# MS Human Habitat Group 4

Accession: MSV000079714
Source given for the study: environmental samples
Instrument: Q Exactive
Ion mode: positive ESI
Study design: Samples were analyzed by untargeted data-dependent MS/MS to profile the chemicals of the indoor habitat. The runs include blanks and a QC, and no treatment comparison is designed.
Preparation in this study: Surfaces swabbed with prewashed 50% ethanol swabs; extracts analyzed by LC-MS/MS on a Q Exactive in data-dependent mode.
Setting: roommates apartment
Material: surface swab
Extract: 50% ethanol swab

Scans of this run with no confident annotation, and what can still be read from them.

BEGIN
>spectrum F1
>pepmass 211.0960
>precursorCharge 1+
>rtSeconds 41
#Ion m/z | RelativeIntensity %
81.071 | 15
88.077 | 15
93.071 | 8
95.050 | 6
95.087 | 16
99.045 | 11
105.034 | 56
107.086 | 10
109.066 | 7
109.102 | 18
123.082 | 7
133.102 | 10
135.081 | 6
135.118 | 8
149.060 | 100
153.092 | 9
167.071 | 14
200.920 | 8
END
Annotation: Ion C11H15O4+, likely [M+H]+ of C11H14O4; structure open. This scan alone may not settle the call. Estimated probability 0.71.

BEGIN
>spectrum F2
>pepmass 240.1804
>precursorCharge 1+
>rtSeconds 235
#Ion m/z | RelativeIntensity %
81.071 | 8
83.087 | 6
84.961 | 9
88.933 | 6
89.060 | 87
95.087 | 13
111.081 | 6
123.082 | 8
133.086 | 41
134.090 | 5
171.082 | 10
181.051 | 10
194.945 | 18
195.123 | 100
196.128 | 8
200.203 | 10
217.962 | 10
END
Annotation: Mass differences fit C2H7N to 195.123. Ion C10H26NO5+, likely [M+NH4]+ of C10H22O5; structure open. Likely class: Organooxygen compounds. Estimated probability 0.75.
Candidates for C10H22O5 [M+NH4]+, with the chance of each: 3,6,9,12-Tetraoxatetradecan-1-ol, CCOCCOCCOCCOCCO (28%) | something else (72%)

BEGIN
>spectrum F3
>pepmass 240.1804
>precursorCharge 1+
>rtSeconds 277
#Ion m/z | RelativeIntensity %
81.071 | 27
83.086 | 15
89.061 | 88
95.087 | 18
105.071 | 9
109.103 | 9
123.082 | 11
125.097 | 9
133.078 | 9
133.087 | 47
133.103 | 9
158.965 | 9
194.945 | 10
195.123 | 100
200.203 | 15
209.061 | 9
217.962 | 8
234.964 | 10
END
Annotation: Mass differences fit C2H7N to 195.123. Tentatively 3,6,9,12-Tetraoxatetradecan-1-ol, CCOCCOCCOCCOCCO or a related isomer (C10H22O5, [M+NH4]+). Estimated probability 0.51.
Candidates for C10H22O5 [M+NH4]+, with the chance of each: 3,6,9,12-Tetraoxatetradecan-1-ol, CCOCCOCCOCCOCCO (39%) | something else (61%)

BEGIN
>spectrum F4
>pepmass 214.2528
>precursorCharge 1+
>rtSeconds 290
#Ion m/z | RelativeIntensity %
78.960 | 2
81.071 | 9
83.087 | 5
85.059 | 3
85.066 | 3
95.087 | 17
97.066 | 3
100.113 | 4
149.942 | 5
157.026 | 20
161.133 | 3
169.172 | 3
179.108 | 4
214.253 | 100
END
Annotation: Best ion formula, uncertain: C14H32N+.

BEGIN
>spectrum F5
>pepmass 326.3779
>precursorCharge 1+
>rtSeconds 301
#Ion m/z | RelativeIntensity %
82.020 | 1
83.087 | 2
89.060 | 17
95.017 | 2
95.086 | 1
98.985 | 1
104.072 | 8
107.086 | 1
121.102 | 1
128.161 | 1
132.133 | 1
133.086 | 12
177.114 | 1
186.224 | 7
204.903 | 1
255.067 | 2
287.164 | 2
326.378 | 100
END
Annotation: Ion formula C22H48N+; adduct and structure open.

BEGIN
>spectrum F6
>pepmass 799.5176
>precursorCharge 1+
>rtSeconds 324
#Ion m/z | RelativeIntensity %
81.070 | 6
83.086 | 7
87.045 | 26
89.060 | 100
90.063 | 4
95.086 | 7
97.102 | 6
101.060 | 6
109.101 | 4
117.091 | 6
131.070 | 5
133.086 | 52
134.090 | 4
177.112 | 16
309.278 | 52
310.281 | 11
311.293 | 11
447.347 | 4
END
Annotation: Small ions: 95.086 C7H11+, 89.060 C4H9O2+, 87.045 C4H7O2+, 83.086 C6H11+, 81.070 C6H9+.

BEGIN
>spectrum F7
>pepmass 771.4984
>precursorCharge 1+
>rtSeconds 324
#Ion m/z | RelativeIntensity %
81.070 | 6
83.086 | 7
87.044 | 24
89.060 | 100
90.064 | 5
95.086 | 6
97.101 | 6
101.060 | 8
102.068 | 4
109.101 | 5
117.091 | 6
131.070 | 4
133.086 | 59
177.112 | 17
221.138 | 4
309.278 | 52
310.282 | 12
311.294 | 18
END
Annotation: Small ions: 101.060 C5H9O2+, 95.086 C7H11+, 89.060 C4H9O2+, 87.044 C4H7O2+, 83.086 C6H11+.

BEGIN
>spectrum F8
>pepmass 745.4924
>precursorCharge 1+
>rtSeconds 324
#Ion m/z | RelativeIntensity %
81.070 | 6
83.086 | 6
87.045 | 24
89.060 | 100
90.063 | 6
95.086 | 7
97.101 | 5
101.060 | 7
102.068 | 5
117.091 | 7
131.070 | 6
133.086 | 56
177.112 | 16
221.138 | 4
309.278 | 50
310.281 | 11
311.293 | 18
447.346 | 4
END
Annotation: Small ions: 101.060 C5H9O2+, 95.086 C7H11+, 89.060 C4H9O2+, 87.045 C4H7O2+, 83.086 C6H11+.
